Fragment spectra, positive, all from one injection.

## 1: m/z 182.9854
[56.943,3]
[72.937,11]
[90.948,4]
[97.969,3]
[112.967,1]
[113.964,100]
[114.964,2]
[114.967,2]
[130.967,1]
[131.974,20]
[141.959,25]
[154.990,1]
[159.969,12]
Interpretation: Likely inorganic or metal-containing ion. RT = 1.9 min

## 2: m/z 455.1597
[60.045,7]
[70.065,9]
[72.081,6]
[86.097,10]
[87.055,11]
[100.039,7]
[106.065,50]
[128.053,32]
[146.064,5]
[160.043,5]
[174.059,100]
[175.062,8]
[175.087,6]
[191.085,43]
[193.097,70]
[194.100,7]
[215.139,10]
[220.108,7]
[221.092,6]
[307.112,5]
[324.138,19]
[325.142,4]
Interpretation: Likely formula C19H26N4O7S ([M+H]+, ion C19H27N4O7S+). This scan alone may not settle the call. RT = 1.9 min.
Fragment ions: 324.138: C15H22N3O3S+ | 307.112: C15H19N2O3S+ | 221.092: C11H13N2O3+ | 220.108: C11H14N3O2+ | 215.139: C10H19N2O3+ | 193.097: C10H13N2O2+ | 175.087: C10H11N2O+ | 174.059: C7H12NO2S+ | 160.043: C6H10NO2S+ | 146.064: C6H12NOS+ | 128.053: C6H10NS+ | 106.065: C7H8N+ | 100.039: C4H6NO2+ | 87.055: C3H7N2O+ | 86.097: C5H12N+ | 72.081: C4H10N+ | 70.065: C4H8N+ | 60.045: C2H6NO+
Candidates for C19H26N4O7S [M+H]+, with the chance of each: CC1(C)SC(C(NC(=O)C(N)c2ccccc2)C(=O)NC(CO)C(=O)O)NC1C(=O)O (in silico), p=0.15 | none of these, p=0.85

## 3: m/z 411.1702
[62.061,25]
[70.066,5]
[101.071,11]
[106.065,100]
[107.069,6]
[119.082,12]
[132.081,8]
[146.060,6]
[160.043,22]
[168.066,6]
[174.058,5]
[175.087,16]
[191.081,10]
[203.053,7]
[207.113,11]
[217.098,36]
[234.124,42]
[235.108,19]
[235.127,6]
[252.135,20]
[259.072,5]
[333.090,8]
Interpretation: Small ions: 168.066 C8H10NO3+, 132.081 C9H10N+, 119.082 C4H11N2O2+, 106.065 C7H8N+, 101.071 C4H9N2O+, 62.061 C2H8NO+. Candidate ion formulas, none certain: C18H27N4O5S+ 0.44. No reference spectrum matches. RT = 1.9 min

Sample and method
Species: Mus musculus
Instrument: Q Exactive
Material: feces
Method: C18 positive mode DDA Q Exactive
Title: Maternal Infant Mouse Antibiotics
Repository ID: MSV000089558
